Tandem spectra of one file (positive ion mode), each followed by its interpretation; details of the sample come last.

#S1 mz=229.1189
Large (>25%): m/z 84.045 [C4H6NO+]; 130.050 [C5H8NO3+]
Small (<25%): m/z 55.055 [C4H7+]; 70.066 [C4H8N+]; 83.061 [C4H7N2+]; 86.097 [C5H12N+]; 100.076 [C5H10NO+]; 101.071 [C4H9N2O+]; 116.071 [C5H10NO2+]; 129.066 [C5H9N2O2+]; 147.077 [C5H11N2O3+]; 155.118 [C8H15N2O+]; 183.113 [C9H15N2O2+]; 211.108 [C10H15N2O3+]
Assignment: Ion C10H17N2O4+, likely [M+H]+ of C10H16N2O4; structure open. Likely class: Carboxylic acids and derivatives. A better scan would help confirm this. (p = 0.74). It comes off at 0.8 min.

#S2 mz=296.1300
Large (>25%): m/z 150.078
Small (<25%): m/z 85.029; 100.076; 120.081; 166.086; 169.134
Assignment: By mass alone: 120.081 C8H10N+, 85.029 C4H5O2+. It comes off at 0.8 min.

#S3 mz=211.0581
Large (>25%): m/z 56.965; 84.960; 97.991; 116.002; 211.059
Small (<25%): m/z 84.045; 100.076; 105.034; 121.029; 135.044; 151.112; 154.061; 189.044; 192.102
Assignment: Ion formula probably C8H12NaO5+. A better scan would help confirm this. Much of the strong signal is not assigned to this ion. It comes off at 0.8 min.

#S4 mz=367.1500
Large (>25%): m/z 120.081 [C8H10N+]; 156.081 [C11H10N+]; 162.055 [C9H8NO2+]; 188.071 [C11H10NO2+]; 192.066 [C10H10NO3+]; 199.021; 226.039; 229.097 [C13H13N2O2+]; 230.081 [C13H12NO3+]; 235.108 [C12H15N2O3+]; 254.035; 258.026; 270.029; 332.112 [C17H18NO6+]
Assignment: Tentatively 1-beta-D-Glucopyranosyl-L-tryptophan, NC(Cc1cn(C2OC(CO)C(O)C(O)C2O)c2ccccc12)C(=O)O or a related isomer (C17H22N2O7, [M+H]+). (p = 0.65). It comes off at 0.8 min.
Candidates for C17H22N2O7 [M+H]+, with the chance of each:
- 1-beta-D-Glucopyranosyl-L-tryptophan, NC(Cc1cn(C2OC(CO)C(O)C(O)C2O)c2ccccc12)C(=O)O 0.25
- Tryptophan 2-C-mannoside, NC(Cc1c(C2OC(CO)C(O)C(O)C2O)[nH]c2ccccc12)C(=O)O 0.05
- something else 0.70

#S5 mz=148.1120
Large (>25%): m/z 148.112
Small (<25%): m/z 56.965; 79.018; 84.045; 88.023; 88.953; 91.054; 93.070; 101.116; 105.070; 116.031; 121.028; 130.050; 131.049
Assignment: Ion formula probably C10H14N+. Possibly formed in the source. It comes off at 0.8 min.

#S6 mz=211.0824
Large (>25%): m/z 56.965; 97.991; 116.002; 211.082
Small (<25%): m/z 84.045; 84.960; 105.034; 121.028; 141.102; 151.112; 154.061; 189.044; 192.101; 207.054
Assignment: By mass alone: 84.045 C4H6NO+. It comes off at 0.9 min.

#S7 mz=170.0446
Large (>25%): m/z 95.013 [C5H3O2+]; 124.039 [C6H6NO2+]
Small (<25%): m/z 56.965; 72.081; 79.055 [C6H7+]; 81.070; 100.076; 107.049; 109.076; 110.060; 111.044 [C6H7O2+]; 124.076; 124.087; 125.060
Assignment: Tentatively N-(2-furoyl)glycine, O=C(O)CNC(=O)c1ccco1 (C7H7NO4, [M+H]+). (p = 0.57). It comes off at 0.9 min.
Candidates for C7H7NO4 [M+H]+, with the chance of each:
- N-(2-furoyl)glycine, O=C(O)CNC(=O)c1ccco1 0.57
- something else 0.43

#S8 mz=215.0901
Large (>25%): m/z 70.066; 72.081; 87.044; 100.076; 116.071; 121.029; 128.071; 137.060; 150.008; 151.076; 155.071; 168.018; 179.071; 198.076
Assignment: Candidate ion formulas, none certain: C4H16N4O4P+ (score 0.19, explains 45%). By mass alone: 155.071 C8H11O3+, 87.044 C4H7O2+, 72.081 C4H10N+, 70.066 C4H8N+. Commonly read as 70.066 (proline immonium), though other structures fit. It comes off at 0.9 min.

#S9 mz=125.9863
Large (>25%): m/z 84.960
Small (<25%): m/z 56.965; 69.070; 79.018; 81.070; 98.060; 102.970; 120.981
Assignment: Likely calcium adduct ion: CaC3H4NO2+. (p = 0.65). It comes off at 0.9 min.

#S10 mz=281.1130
Large (>25%): m/z 70.029 [C3H4NO+]; 120.081 [C8H10N+]; 166.086 [C9H12NO2+]; 235.108 [C12H15N2O3+]
Small (<25%): m/z 74.024 [C2H4NO2+]; 84.045 [C4H6NO+]; 107.049 [C7H7O+]; 121.084; 130.050 [C5H8NO3+]; 135.044 [C8H7O2+]; 189.102 [C11H13N2O+]; 281.113 [C13H17N2O5+ (precursor)]
Assignment: Tentatively beta-aspartyl-phenylalanine, NC(CC(=O)NC(Cc1ccccc1)C(=O)O)C(=O)O (C13H16N2O5, [M+H]+). (p = 0.60). It comes off at 0.9 min.
Candidates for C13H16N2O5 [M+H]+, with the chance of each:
- beta-aspartyl-phenylalanine, NC(CC(=O)NC(Cc1ccccc1)C(=O)O)C(=O)O 0.60
- Asp-Phe, NC(CC(=O)O)C(=O)NC(Cc1ccccc1)C(=O)O 0.05
- something else 0.35

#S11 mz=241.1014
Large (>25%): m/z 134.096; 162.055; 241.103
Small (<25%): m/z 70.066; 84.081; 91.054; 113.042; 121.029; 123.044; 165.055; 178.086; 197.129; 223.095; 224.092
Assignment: By mass alone: 134.096 C9H12N+, 91.054 C7H7+, 84.081 C5H10N+, 70.066 C4H8N+. Commonly read as 91.054 (benzyl or tropylium), 84.081 (lysine or pipecolate immonium), 70.066 (proline immonium), though other structures fit. It comes off at 0.9 min.

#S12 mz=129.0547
Large (>25%): m/z 55.055 [C4H7+]; 83.049 [C5H7O+]; 84.045; 101.060 [C5H9O2+]
Small (<25%): m/z 56.965; 59.050 [C3H7O+]; 69.034 [C4H5O+]; 69.070; 83.061; 83.086; 109.041; 111.044 [C6H7O2+]; 118.046; 129.055 [C6H9O3+ (precursor)]
Assignment: Ion C6H9O3+, likely [M+H]+ of C6H8O3; structure open. Likely class: Lactones. (p = 0.77). It comes off at 0.9 min.
Candidates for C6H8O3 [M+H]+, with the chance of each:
- Oxepane-2,7-dione, O=C1CCCCC(=O)O1 0.14
- something else 0.86

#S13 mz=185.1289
Large (>25%): m/z 125.107 [C7H13N2+]; 126.091 [C7H12NO+]
Small (<25%): m/z 84.960; 98.060 [C5H8NO+]; 100.076 [C5H10NO+]; 143.118 [C7H15N2O+]; 185.129 [C9H17N2O2+ (precursor)]
Assignment: Ion C9H17N2O2+, likely [M+H]+ of C9H16N2O2; structure open. (p = 0.88). It comes off at 0.9 min.
Candidates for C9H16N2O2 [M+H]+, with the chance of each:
- N-[3-(2-oxopyrrolidin-1-yl)propyl]acetamide, CC(=O)NCCCN1CCCC1=O 0.26
- something else 0.74

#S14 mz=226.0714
Large (>25%): m/z 151.039 [C8H7O3+]; 203.023
Small (<25%): m/z 159.033; 185.012; 221.033
Assignment: Composition C10H12NO5+; not identified further. A better scan would help confirm this. (p = 0.91). It comes off at 1.0 min.

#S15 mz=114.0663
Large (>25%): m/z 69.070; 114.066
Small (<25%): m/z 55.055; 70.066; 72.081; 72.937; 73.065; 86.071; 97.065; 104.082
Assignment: Ion formula probably C4H8N3O+. The call may need more than this one scan. It comes off at 1.0 min.

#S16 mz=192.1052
Large (>25%): m/z 128.107 [C7H14NO+]
Small (<25%): m/z 57.070 [C4H9+]; 75.027 [C3H7S+]; 108.048 [C3H10NOS+]; 146.060
Assignment: Ion C8H18NO2S+, likely [M+H]+ of C8H17NO2S; structure open. (p = 0.71). It comes off at 1.0 min.

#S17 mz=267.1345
Large (>25%): m/z 84.045 [C4H6NO+]; 84.081 [C5H10N+]; 84.960; 86.097 [C5H12N+]; 88.039 [C3H6NO2+]; 121.065 [C8H9O+]; 130.050 [C5H8NO3+]; 141.066 [C6H9N2O2+]; 164.107 [C10H14NO+]; 179.117 [C10H15N2O+]; 203.023; 221.033; 267.133 [C13H19N2O4+ (precursor)]
Small (<25%): m/z 162.092 [C10H12NO+]
Assignment: Ion C13H19N2O4+, likely [M+H]+ of C13H18N2O4; structure open. Likely class: Carboxylic acids and derivatives. (p = 0.75). It comes off at 1.0 min.

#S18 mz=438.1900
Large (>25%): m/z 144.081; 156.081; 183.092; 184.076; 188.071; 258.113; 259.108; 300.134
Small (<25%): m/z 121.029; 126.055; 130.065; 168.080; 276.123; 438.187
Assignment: Candidate ion formulas, none certain: C17H32N3O8S+ (score 0.08, explains 97%). By mass alone: 156.081 C11H10N+, 144.081 C10H10N+, 130.065 C9H8N+, 126.055 C6H8NO2+. Commonly read as 130.065 (indole methylene), though other structures fit. It comes off at 1.0 min.

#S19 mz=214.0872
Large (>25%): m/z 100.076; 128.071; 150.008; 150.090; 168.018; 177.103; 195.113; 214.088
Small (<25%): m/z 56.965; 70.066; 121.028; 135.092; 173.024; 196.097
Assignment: Ion formula probably C8H17NNaO2S+. This ion alone may not settle the call. Much of the strong signal is not assigned to this ion. It comes off at 1.0 min.

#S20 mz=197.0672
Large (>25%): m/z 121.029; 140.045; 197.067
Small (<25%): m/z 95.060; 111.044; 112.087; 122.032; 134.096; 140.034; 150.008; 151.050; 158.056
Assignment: Ion C7H9N4O3+, likely [M+H]+ of C7H8N4O3; structure open. It comes off at 1.0 min.

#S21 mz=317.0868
Large (>25%): m/z 141.055 [C7H9O3+]
Small (<25%): m/z 85.029 [C4H5O2+]; 100.076; 137.060 [C8H9O2+]
Assignment: Ion C13H17O9+, likely [M+H]+ of C13H16O9; structure open. Likely class: Organooxygen compounds. (p = 0.90). It comes off at 1.0 min.

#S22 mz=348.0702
Large (>25%): m/z 172.037 [C8H7NNaO2+]; 348.070 [C14H15NNaO8+ (precursor)]
Small (<25%): m/z 85.029 [C4H5O2+]; 86.097; 100.076 [C5H10NO+]; 114.066; 121.028 [C7H5O2+]; 171.077; 189.088; 191.107 [C12H15O2+]; 201.123; 215.139; 217.083 [C11H14NaO3+]; 257.150
Assignment: Ion C14H15NNaO8+, likely [M+Na]+ of C14H15NO8; structure open. (p = 0.80). It comes off at 1.0 min.
Candidates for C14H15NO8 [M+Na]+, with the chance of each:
- Dihyroxy-1H-indole glucuronide I, O=C(O)C1OC(Oc2cc3[nH]ccc3cc2O)C(O)C(O)C1O 0.08
- O=C1Nc2ccccc2C1OC1OC(C(=O)O)C(O)C(O)C1O (in silico) 0.05
- something else 0.87

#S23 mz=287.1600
Large (>25%): m/z 84.045 [C4H6NO+]; 95.086 [C7H11+]; 99.081 [C6H11O+]; 123.081 [C8H11O+]; 129.066 [C5H9N2O2+]; 130.050 [C5H8NO3+]; 147.077 [C5H11N2O3+]
Small (<25%): m/z 81.070 [C6H9+]; 86.097 [C5H12N+]; 101.071 [C4H9N2O+]; 141.091 [C8H13O2+]; 141.102 [C7H13N2O+]; 158.118 [C8H16NO2+]; 211.108 [C10H15N2O3+]
Assignment: Ion C13H23N2O5+, likely [M+H]+ of C13H22N2O5; structure open. Likely class: Carboxylic acids and derivatives. (p = 0.80). It comes off at 1.0 min.

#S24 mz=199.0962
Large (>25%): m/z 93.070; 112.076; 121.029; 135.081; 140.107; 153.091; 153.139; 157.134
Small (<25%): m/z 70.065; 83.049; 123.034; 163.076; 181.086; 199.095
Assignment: Precursor loses H2O to 181.086, 2 H2O to 163.076, CH2O2 to 153.091, CH2O2 + H2O to 135.081. By mass alone: 135.081 C9H11O+, 93.070 C7H9+, 83.049 C5H7O+, 70.065 C4H8N+. Commonly read as 70.065 (proline immonium), though other structures fit. It comes off at 1.1 min.

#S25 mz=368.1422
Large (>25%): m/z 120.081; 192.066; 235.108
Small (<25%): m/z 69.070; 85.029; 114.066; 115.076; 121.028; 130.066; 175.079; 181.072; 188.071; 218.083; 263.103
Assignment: Candidate ion formulas, none certain: C14H23N3NaO7+ (score 0.09, explains 95%). By mass alone: 120.081 C8H10N+, 115.076 C6H11O2+, 85.029 C4H5O2+, 69.070 C5H9+. Commonly read as 120.081 (phenylalanine immonium), though other structures fit. It comes off at 1.1 min.

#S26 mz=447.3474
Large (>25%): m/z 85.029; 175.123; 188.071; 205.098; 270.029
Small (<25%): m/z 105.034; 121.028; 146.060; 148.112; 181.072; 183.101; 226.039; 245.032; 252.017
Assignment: By mass alone: 148.112 C10H14N+, 85.029 C4H5O2+. It comes off at 1.1 min.

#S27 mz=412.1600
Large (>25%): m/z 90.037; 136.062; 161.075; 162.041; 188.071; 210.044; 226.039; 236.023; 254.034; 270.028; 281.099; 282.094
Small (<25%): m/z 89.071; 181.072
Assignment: By mass alone: 89.071 C3H9N2O+. It comes off at 1.1 min.

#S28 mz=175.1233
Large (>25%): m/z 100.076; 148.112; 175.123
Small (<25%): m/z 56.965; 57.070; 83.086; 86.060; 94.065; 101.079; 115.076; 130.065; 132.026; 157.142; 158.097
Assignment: Ion formula probably C11H15N2+. A better scan would help confirm this. It comes off at 1.1 min.

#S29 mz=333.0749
Large (>25%): m/z 141.012 [C5H5N2OS+]; 169.007 [C6H5N2O2S+]; 201.033 [C7H9N2O3S+]
Small (<25%): m/z 72.081 [C4H10N+]; 85.029 [C4H5O2+]; 86.097 [C5H12N+]; 105.034 [C7H5O+]; 187.108 [C8H15N2O3+]; 210.044 [C6H12NO5S+]; 215.139; 224.023 [C6H10NO6S+]; 236.023 [C7H10NO6S+]; 254.034 [C7H12NO7S+]; 287.985
Assignment: [M+H]+ of C12H16N2O7S, probably COC(=O)Cc1cn(C2OC(CO)C(O)C2O)c(=S)[nH]c1=O. Likely class: Pyrimidine nucleosides. (p = 0.72). It comes off at 1.2 min.
Candidates, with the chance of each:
- COC(=O)Cc1cn(C2OC(CO)C(O)C2O)c(=S)[nH]c1=O as [M+H]+ 0.72
- COC(=O)CSc1[nH]c(=O)cc[n+]1C1OC(CO)C(O)C1O as [M+H]+ 0.04
- something else 0.24

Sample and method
Species: Homo sapiens
Mass spectrometer: Q Exactive
This injection: method: C18 positive ESI, Q Exactive; extract: methanol; clinical group: healthy; material: urine
Study: Amerindians UrbanizationGradient
Repository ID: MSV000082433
